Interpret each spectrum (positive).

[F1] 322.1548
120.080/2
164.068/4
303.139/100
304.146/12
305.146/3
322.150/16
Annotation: Formula candidates: C18H25ClNO2+ 0.38. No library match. Elutes at 2.3 min.

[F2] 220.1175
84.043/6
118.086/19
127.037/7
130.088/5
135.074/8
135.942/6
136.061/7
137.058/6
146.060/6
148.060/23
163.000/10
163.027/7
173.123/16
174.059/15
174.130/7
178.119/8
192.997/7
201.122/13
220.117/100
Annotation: Tentative composition C9H18NO5+. A better scan would help confirm this. Elutes at 0.7 min.

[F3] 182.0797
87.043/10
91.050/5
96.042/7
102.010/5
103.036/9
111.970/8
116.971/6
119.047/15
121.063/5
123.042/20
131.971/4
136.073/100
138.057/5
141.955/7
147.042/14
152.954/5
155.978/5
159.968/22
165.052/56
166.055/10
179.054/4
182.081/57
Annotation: Losses from the precursor: NH3 to 165.052, H2O + NH3 to 147.042. Formula candidates: C7H13NNaO3+ 0.10. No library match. Elutes at 0.6 min.

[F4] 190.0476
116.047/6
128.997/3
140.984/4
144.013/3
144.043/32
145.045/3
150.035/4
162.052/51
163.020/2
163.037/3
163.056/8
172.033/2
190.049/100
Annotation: Losses from the precursor: CO to 162.052, CH2O2 to 144.043, C2H2O3 to 116.047. No formula scored well. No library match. Elutes at 2.3 min.

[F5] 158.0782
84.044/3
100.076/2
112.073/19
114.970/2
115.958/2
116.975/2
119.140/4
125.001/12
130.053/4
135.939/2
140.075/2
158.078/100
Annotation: Losses from the precursor: CH2O2 to 112.073. Small ions: 84.044 C4H6NO+. No formula scored well. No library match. Elutes at 1.4 min.

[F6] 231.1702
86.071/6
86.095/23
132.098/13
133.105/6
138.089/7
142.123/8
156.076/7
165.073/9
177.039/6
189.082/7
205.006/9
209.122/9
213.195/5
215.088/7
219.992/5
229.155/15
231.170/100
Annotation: The ion is C11H23N2O3+. A better scan would help confirm this. Elutes at 2.2 min.

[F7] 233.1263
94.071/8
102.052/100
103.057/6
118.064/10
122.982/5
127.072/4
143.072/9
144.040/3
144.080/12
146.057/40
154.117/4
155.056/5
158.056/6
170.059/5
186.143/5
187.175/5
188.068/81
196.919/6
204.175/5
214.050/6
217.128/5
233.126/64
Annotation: Losses from the precursor: C2H7N to 188.068. Small ions: 144.080 C10H10N+. No formula scored well. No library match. Elutes at 2.3 min.

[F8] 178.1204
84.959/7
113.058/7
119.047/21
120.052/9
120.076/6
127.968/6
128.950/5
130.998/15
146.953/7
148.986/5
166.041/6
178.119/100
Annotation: Tentative composition C9H17NNaO+. Another ion of the same compound would help confirm this. Elutes at 1.9 min.

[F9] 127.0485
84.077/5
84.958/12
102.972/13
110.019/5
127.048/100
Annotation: Likely inorganic or metal-containing ion. A better scan would help confirm this. Estimated probability 0.66. Elutes at 0.5 min.

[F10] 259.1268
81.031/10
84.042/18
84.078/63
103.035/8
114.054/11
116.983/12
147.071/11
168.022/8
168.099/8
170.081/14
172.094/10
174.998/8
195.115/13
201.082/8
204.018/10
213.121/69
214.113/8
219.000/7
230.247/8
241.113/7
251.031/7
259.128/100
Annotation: Losses from the precursor: CH2O2 to 213.121. Small ions: 114.054 C5H8NO2+. No formula scored well. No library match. Elutes at 0.6 min.

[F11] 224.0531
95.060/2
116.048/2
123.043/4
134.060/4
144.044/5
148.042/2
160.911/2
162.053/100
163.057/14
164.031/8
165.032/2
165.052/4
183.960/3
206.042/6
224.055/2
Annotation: Formula candidates: C8H9F3NO3+ 0.38; C8H11NNaO5+ 0.10. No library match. Elutes at 0.8 min.

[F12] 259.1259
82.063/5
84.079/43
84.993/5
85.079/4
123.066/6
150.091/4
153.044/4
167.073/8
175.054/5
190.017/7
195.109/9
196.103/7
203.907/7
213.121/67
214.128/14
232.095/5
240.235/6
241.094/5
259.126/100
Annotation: Losses from the precursor: CH2O2 to 213.121, CH2O2 + H2O to 195.109. No formula scored well. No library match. Elutes at 0.6 min.

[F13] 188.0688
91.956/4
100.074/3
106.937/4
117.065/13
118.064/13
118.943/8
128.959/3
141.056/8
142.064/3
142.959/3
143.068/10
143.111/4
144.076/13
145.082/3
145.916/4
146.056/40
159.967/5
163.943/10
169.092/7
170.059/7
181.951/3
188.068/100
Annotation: Losses from the precursor: H2O to 170.059. No formula scored well. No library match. Elutes at 2.2 min.

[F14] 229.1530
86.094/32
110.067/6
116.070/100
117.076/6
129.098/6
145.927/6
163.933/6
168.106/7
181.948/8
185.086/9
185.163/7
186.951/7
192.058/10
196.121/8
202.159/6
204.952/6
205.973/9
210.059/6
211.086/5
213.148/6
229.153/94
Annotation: Likely formula C11H20N2O3 ([M+H]+, ion C11H21N2O3+). Class: Carboxylic acids and derivatives. A better scan would help confirm this. Estimated probability 0.88. Elutes at 2.3 min.
Candidates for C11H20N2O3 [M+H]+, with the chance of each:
H-Ile-Pro-OH, CCC(C)C(N)C(=O)N1CCCC1C(=O)O, p=8%
Leucylproline, CC(C)CC(N)C(=O)N1CCCC1C(=O)O, p=7%
other, p=85%
Peak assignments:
m/z 229.153 C11H21N2O3+ (precursor)
m/z 116.070 C5H10NO2+

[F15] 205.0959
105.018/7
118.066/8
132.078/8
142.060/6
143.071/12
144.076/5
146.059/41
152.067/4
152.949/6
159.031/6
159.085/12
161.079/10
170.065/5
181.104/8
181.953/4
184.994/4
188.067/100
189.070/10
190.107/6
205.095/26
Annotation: Tentative composition C11H13N2O2+. A better scan would help confirm this. Elutes at 2.1 min.

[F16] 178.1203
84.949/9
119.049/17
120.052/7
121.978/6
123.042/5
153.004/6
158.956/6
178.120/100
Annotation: Tentative composition C9H17NNaO+. Another ion of the same compound would help confirm this. Elutes at 1.9 min.

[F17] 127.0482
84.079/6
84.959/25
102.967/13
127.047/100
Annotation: Likely inorganic or metal-containing ion. A better scan would help confirm this. Estimated probability 0.67. Elutes at 0.6 min.

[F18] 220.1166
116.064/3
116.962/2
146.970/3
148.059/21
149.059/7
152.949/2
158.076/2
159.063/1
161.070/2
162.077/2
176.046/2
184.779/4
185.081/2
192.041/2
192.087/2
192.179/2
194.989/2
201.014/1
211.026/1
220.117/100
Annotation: Likely formula C9H17NO5 ([M+H]+, ion C9H18NO5+). A better scan would help confirm this. Estimated probability 0.72. Elutes at 0.7 min.
Candidates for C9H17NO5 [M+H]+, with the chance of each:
pantothenic acid, CC(C)(CO)C(O)C(=O)NCCC(=O)O, p=31%
other, p=69%
Peak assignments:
m/z 220.117 C9H18NO5+ (precursor)
m/z 192.087 C7H14NO5+
m/z 185.081 C9H13O4+
m/z 162.077 C6H12NO4+
m/z 149.059 C9H9O2+
m/z 148.059 C5H10NO4+

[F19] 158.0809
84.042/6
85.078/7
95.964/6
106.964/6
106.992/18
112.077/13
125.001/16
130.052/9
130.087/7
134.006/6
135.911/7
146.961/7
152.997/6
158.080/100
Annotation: Likely formula C7H11NO3 ([M+H]+, ion C7H12NO3+). Elutes at 1.3 min.

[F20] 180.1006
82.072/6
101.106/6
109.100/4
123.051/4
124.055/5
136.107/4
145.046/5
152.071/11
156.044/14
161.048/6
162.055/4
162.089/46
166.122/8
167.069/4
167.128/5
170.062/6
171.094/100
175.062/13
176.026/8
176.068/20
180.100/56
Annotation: Losses from the precursor: H2O to 162.089. Small ions: 101.106 C5H13N2+. No formula scored well. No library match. Elutes at 2.3 min.

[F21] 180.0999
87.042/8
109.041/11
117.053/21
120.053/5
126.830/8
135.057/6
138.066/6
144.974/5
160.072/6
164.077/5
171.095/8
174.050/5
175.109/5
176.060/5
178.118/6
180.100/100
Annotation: Tentative composition C8H15NNaO2+. A better scan would help confirm this. Elutes at 2.1 min.

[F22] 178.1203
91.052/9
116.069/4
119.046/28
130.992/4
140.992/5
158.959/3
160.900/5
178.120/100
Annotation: Likely formula C9H17NO ([M+Na]+, ion C9H17NNaO+). A better scan would help confirm this. Estimated probability 0.73. Elutes at 2.0 min.
Peak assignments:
m/z 178.120 C9H17NNaO+ (precursor)
m/z 119.046 C6H8NaO+

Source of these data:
Source: Homo sapiens
Acquired on: maXis impact HD
Preparation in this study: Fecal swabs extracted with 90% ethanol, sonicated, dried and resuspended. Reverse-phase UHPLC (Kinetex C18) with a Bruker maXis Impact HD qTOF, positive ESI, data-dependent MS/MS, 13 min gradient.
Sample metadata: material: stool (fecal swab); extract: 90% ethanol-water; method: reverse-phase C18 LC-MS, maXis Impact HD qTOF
Dataset: American Gut Phase 1 - Metabolomics
Accession: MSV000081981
